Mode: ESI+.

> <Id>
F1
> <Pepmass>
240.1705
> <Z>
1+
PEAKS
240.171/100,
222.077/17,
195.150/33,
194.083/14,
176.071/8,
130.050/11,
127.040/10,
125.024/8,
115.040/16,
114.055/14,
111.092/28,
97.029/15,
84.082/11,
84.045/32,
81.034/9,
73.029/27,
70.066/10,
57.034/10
Mass differences fit CH3NO to 195.150. By mass alone: 114.055 C5H8NO2+, 111.092 C6H11N2+, 97.029 C5H5O2+, 84.082 C5H10N+, 84.045 C4H6NO+, 81.034 C5H5O+, 73.029 C3H5O2+, 70.066 C4H8N+, 57.034 C3H5O+. Possible markers: 84.082 (lysine or pipecolate immonium), 84.045 (glutamate or glutamine fragment), 70.066 (proline immonium). Candidate ion formulas, none certain: C12H22N3O2+ 0.44. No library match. Elutes at 184 s.

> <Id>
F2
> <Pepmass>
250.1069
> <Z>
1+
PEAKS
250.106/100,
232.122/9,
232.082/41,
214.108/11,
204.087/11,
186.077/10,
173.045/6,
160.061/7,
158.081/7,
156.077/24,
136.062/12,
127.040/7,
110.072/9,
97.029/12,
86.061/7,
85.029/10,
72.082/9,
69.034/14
By mass alone: 160.061 C6H10NO4+, 158.081 C7H12NO3+, 156.077 C6H10N3O2+, 136.062 C5H6N5+, 127.040 C6H7O3+, 110.072 C5H8N3+, 97.029 C5H5O2+, 86.061 C4H8NO+, 85.029 C4H5O2+, 69.034 C4H5O+. Possible markers: 136.062 (protonated adenine), 110.072 (histidine immonium). No confident formula. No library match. Elutes at 186 s.

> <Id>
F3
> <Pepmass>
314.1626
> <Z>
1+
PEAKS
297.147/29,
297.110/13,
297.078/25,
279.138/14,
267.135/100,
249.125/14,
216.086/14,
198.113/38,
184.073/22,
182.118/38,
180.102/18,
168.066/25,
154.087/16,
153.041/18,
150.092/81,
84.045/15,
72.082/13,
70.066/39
By mass alone: 154.087 C8H12NO2+, 150.092 C9H12NO+, 84.045 C4H6NO+, 72.082 C4H10N+, 70.066 C4H8N+. Possible markers: 84.045 (glutamate or glutamine fragment), 70.066 (proline immonium). No confident formula. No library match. Elutes at 185 s.

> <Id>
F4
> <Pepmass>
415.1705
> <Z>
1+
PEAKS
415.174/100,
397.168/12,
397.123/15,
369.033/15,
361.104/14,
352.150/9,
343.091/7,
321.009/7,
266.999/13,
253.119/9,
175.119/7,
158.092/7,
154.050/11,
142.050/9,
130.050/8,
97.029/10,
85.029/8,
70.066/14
Mass differences fit C6H10O5 to 253.119. By mass alone: 154.050 C7H8NO3+, 142.050 C6H8NO3+, 97.029 C5H5O2+, 85.029 C4H5O2+, 70.066 C4H8N+. Possible markers: 70.066 (proline immonium). No confident formula. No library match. Elutes at 187 s.

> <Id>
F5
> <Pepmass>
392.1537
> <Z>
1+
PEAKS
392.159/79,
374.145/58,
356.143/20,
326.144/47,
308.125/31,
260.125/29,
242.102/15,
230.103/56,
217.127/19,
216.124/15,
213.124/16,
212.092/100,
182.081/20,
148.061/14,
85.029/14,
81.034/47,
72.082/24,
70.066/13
Mass differences fit H2O to 374.145, C6H10O5 to 230.103, C6H12O6 to 212.092. By mass alone: 148.061 C5H10NO4+, 85.029 C4H5O2+, 81.034 C5H5O+, 72.082 C4H10N+. No confident formula. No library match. Elutes at 189 s.

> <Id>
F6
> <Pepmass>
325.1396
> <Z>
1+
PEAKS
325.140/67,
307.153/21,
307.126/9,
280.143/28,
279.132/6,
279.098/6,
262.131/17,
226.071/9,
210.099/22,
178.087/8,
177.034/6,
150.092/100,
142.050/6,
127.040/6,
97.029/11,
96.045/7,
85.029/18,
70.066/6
C15H21N2O6+; most likely C15H20N2O6 as [M+H]+. No structure assigned. Likely class: Carboxylic acids and derivatives. Elutes at 186 s.
Assigned peaks: 70.066 C4H8N+ | 85.029 C4H5O2+ | 96.045 C5H6NO+ | 97.029 C5H5O2+ | 127.040 C6H7O3+ loss of C9H14N2O3 | 142.050 C6H8NO3+ loss of C9H13NO3 | 150.092 C9H12NO+ loss of C6H9NO5 | 178.087 C10H12NO2+ loss of C5H9NO4 | 210.099 C7H16NO6+ loss of C8H5N | 226.071 C10H12NO5+ loss of C5H9NO | 279.098 C13H15N2O5+ loss of C2H6O | 280.143 C14H20N2O4+• | 325.140 C15H21N2O6+ precursor

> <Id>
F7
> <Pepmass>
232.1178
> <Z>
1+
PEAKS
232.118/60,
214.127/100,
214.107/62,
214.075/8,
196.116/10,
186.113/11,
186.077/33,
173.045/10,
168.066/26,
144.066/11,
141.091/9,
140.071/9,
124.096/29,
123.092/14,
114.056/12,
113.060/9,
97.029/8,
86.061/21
C10H18NO5+; most likely C10H17NO5 as [M+H]+. No structure assigned. Elutes at 187 s.
Assigned peaks: 86.061 C4H8NO+ loss of C6H10O4 | 97.029 C5H5O2+ loss of C5H13NO3 | 113.060 C6H9O2+ loss of C4H9NO3 | 114.056 C5H8NO2+ loss of C5H10O3 | 140.071 C7H10NO2+ loss of C3H8O3 | 141.091 C8H13O2+ loss of C2H5NO3 | 144.066 C6H10NO3+ loss of C4H8O2 | 168.066 C8H10NO3+ loss of C2H8O2 | 173.045 C7H9O5+ loss of C3H9N | 186.077 C8H12NO4+ loss of C2H6O | 186.113 C9H16NO3+ loss of CH2O2 | 214.107 C10H16NO4+ loss of H2O | 232.118 C10H18NO5+ precursor

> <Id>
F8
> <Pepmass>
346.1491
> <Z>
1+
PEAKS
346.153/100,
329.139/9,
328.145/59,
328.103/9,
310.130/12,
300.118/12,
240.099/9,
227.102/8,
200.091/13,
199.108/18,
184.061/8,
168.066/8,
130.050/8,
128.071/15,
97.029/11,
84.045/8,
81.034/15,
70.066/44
Best ion formula, uncertain: C15H24NO8+. Possibly formed in the source. Elutes at 185 s.

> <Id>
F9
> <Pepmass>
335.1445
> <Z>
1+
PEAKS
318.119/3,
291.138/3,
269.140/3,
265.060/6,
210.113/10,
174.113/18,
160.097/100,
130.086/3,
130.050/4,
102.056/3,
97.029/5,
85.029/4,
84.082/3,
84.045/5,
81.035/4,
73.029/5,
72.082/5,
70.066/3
Best ion formula, uncertain: C13H23N2O8+. Elutes at 188 s.
Assigned peaks: 72.082 C4H10N+ | 73.029 C3H5O2+ | 81.035 C5H5O+ | 84.045 C4H6NO+ | 85.029 C4H5O2+ | 97.029 C5H5O2+ | 130.050 C5H8NO3+ | 160.097 C7H14NO3+ loss of C6H9NO5 | 174.113 C8H16NO3+ loss of C5H7NO5 | 210.113 C11H16NO3+ loss of C2H7NO5

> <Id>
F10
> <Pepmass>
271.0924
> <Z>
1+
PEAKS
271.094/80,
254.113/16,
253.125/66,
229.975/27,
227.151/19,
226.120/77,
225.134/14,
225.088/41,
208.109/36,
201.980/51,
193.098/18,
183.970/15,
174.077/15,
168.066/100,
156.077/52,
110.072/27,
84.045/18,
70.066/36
Best ion formula, uncertain: C11H15N2O6+. Elutes at 184 s.

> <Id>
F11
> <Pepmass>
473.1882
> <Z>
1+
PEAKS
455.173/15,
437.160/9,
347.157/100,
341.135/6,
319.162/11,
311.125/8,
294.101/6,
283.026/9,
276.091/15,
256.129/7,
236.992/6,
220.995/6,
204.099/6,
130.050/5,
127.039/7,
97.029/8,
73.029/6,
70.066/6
By mass alone: 127.039 C6H7O3+, 97.029 C5H5O2+, 73.029 C3H5O2+, 70.066 C4H8N+. No confident formula. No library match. Elutes at 189 s.

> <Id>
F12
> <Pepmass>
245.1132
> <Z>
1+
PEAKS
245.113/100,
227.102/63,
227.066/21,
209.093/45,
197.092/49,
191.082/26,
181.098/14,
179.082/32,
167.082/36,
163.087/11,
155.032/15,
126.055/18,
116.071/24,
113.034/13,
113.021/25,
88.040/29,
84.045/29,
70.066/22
Mass differences fit 2 H2O to 209.093, 3 H2O to 191.082, CH2O2 + H2O to 181.098, C5H7NO3 to 116.071. By mass alone: 167.082 C8H11N2O2+, 126.055 C6H8NO2+, 116.071 C5H10NO2+, 88.040 C3H6NO2+, 84.045 C4H6NO+, 70.066 C4H8N+. Possible markers: 84.045 (glutamate or glutamine fragment), 70.066 (proline immonium). No confident formula. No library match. Elutes at 188 s.

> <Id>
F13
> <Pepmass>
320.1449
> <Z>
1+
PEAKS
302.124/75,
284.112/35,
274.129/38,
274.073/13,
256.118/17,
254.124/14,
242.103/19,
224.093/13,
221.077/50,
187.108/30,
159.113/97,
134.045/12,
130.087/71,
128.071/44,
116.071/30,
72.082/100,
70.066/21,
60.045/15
Tentatively Val-Ser-Asp, CC(C)C(N)C(=O)NC(CO)C(=O)NC(CC(=O)O)C(=O)O or a related isomer (C12H21N3O7, [M+H]+). Elutes at 184 s.
Ranked candidates for C12H21N3O7 [M+H]+: Val-Ser-Asp, CC(C)C(N)C(=O)NC(CO)C(=O)NC(CC(=O)O)C(=O)O: 0.16 | not listed: 0.84
Assigned peaks: 60.045 C2H6NO+ | 70.066 C4H8N+ | 72.082 C4H10N+ | 116.071 C5H10NO2+ | 128.071 C6H10NO2+ loss of C6H12N2O5 | 130.087 C6H12NO2+ loss of C6H10N2O5 | 134.045 C4H8NO4+ loss of C8H14N2O3 | 159.113 C7H15N2O2+ loss of C5H7NO5 | 187.108 C8H15N2O3+ loss of C4H7NO4 | 221.077 C7H13N2O6+ loss of C5H9NO | 224.093 C11H14NO4+ loss of CH8N2O3 | 242.103 C11H16NO5+ loss of CH6N2O2 | 254.124 C9H20NO7+ loss of C3H2N2

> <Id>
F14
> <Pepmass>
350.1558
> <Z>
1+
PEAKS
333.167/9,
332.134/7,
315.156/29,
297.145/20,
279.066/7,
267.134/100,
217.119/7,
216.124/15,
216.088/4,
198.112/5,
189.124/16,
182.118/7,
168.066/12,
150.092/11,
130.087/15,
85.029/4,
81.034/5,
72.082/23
By mass alone: 168.066 C8H10NO3+, 150.092 C9H12NO+, 130.087 C6H12NO2+, 81.034 C5H5O+, 72.082 C4H10N+. Candidate ion formulas, none certain: C13H24N3O8+ 0.38. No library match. Elutes at 188 s.

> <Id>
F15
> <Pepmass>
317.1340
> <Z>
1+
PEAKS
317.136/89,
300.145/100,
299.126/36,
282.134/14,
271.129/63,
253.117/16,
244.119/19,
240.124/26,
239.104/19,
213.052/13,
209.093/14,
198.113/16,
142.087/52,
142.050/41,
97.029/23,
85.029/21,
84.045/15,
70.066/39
Ion formula C13H21N2O7+; adduct and structure open. Elutes at 188 s.
Assigned peaks: 70.066 C4H8N+ | 84.045 C4H6NO+ | 85.029 C4H5O2+ | 97.029 C5H5O2+ | 142.050 C6H8NO3+ loss of C7H13NO4 | 142.087 C7H12NO2+ loss of C6H9NO5 | 198.113 C10H16NO3+ loss of C3H5NO4 | 209.093 C10H13N2O3+ loss of C3H8O4 | 213.052 C8H9N2O5+ loss of C5H12O2 | 239.104 C11H15N2O4+ loss of C2H6O3 | 240.124 C12H18NO4+ loss of CH3NO3 | 244.119 C11H18NO5+ loss of C2H3NO2 | 299.126 C13H19N2O6+ loss of H2O | 317.136 C13H21N2O7+ precursor

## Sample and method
Source given for the study: cereal vinegar sediment (food)
MS platform: Q Exactive HF-X
Preparation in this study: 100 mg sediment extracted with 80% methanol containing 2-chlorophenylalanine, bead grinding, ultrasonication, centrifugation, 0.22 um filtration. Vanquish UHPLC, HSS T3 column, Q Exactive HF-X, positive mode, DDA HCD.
Material: cereal vinegar sediment
Extract: 80% methanol
Method: positive mode, HSS T3, Q Exactive HF-X
Study: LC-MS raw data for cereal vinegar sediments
Keywords: cereal vinegar sediment, LC-MS
